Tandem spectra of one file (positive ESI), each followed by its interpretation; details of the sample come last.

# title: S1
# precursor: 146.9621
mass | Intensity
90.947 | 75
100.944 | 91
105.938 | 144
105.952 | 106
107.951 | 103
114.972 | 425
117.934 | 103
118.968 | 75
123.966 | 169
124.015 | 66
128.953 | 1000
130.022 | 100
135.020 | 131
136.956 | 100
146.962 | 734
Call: Reads as inorganic or metal-containing ion. Elutes at 10.4 min.

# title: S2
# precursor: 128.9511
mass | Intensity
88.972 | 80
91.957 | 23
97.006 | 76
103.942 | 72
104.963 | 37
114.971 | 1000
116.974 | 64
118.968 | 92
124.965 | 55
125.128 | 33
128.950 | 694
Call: Ion formula probably C2H3Cl2O2+. A better scan would help confirm this. Some main peaks are unassigned, so the spectrum may be mixed. Elutes at 10.4 min.

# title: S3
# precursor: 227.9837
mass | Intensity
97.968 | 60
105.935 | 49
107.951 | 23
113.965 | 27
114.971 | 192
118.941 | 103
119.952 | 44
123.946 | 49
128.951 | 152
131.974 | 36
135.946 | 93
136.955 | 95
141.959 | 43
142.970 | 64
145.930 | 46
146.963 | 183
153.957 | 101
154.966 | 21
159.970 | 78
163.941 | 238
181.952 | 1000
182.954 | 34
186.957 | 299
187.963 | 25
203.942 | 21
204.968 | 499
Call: Reads as inorganic or metal-containing ion. Elutes at 10.4 min.

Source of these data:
Acquired on: maXis
Sample: run type: blank
Data set: AMG 500 09202016
Keywords: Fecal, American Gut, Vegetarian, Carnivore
